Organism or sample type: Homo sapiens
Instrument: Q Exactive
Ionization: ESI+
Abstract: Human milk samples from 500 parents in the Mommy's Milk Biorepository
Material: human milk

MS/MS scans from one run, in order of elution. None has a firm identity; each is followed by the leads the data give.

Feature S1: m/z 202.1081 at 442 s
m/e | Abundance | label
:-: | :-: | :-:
73.0288 | 898 | C3H5O2+ (loss of C6H11NO2)
120.0557 | 71 | 
122.0713 | 76 | 
124.0870 | 91 | 
128.1435 | 454 | 
130.0864 | 695 | C6H12NO2+ (loss of C3H4O2)
161.0823 | 442 | 
163.0983 | 75 | 
179.0928 | 127 | 
202.1077 | 999 | C9H16NO4+ precursor
Result: Ion formula C9H16NO4+; adduct and structure open. This scan alone may not settle the call.

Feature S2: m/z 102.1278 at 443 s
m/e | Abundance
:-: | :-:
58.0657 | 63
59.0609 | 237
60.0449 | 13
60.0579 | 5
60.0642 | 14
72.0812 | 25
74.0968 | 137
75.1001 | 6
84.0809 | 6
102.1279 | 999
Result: Ion formula C6H16N+; adduct and structure open.

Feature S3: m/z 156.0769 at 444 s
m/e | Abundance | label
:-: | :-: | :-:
69.0451 | 481 | C3H5N2+ (loss of C3H5NO2)
72.0811 | 77 | C4H10N+ (loss of C2N2O2)
87.0554 | 212 | C3H7N2O+ (loss of C3H3NO)
97.0762 | 70 | C5H9N2+ (loss of CHNO2)
98.0476 | 741 | 
110.0714 | 999 | C5H8N3+ histidine immonium
112.0872 | 87 | C5H10N3+ (loss of CO2)
114.1027 | 188 | 
138.0664 | 199 | C6H8N3O+ (loss of H2O)
139.0741 | 571 | C6H9N3O+•
Result: Likely histidine, NC(Cc1c[nH]cn1)C(=O)O (C6H9N3O2, [M+H]+).
Candidates for C6H9N3O2 [M+H]+, with the chance of each: histidine, NC(Cc1c[nH]cn1)C(=O)O (77%); other (23%)

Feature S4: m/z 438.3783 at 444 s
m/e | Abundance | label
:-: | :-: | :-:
57.0704 | 114 | C4H9+
60.0449 | 115 | 
71.0859 | 116 | C5H11+
81.0701 | 107 | C6H9+
85.1014 | 91 | C6H13+
89.0599 | 999 | 
95.0856 | 124 | C7H11+
109.1014 | 77 | C8H13+
133.0861 | 726 | 
239.1493 | 527 | C10H23O6+ (loss of C13H29N)
Result: Likely formula C23H48O6 ([M+NH4]+, ion C23H52NO6+).
Candidates for C23H48O6 [M+NH4]+, with the chance of each: 2-[2-[2-[2-(2-tridecoxyethoxy)ethoxy]ethoxy]ethoxy]ethanol, CCCCCCCCCCCCCOCCOCCOCCOCCOCCO (13%); CCCCCCCCCCCC(C)OCCOCCOCCOCCOCCO (in silico) (8%); CCCCCCCC(CCCCC)OCCOCCOCCOCCOCCO (3%); other (76%)

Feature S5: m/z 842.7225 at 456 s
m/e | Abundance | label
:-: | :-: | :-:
57.0704 | 200 | C4H9+
67.0546 | 186 | C5H7+
69.0702 | 94 | C5H9+
74.0967 | 999 | 
81.0701 | 297 | C6H9+
91.8904 | 90 | 
93.0700 | 168 | C7H9+
95.0856 | 284 | C7H11+
109.1014 | 146 | C8H13+
261.2215 | 96 | C18H29O+
Result: Best ion formula, uncertain: C53H96NO6+.

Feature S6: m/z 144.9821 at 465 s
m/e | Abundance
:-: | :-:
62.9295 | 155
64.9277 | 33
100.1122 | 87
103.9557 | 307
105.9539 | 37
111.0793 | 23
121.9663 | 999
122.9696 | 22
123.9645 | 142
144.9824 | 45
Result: Likely inorganic or metal-containing ion.

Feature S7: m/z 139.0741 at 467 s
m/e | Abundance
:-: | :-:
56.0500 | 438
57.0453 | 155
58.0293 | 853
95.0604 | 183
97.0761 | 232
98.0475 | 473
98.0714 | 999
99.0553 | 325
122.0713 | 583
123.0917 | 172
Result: Small ions: 122.0713 C6H8N3+, 99.0553 C4H7N2O+, 98.0714 C4H8N3+, 97.0761 C5H9N2+, 95.0604 C5H7N2+. No formula scored well. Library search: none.

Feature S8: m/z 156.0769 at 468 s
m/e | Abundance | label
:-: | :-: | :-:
69.0451 | 563 | C3H5N2+ (loss of C3H5NO2)
87.0554 | 158 | C3H7N2O+ (loss of C3H3NO)
97.0762 | 137 | C5H9N2+ (loss of CHNO2)
98.0476 | 823 | 
110.0714 | 999 | C5H8N3+ histidine immonium
111.0917 | 117 | 
114.1026 | 117 | 
138.0663 | 147 | C6H8N3O+ (loss of H2O)
138.1027 | 98 | 
139.0741 | 599 | C6H9N3O+•
Result: Likely histidine, NC(Cc1c[nH]cn1)C(=O)O (C6H9N3O2, [M+H]+).
Candidates for C6H9N3O2 [M+H]+, with the chance of each: histidine, NC(Cc1c[nH]cn1)C(=O)O (77%); other (23%)
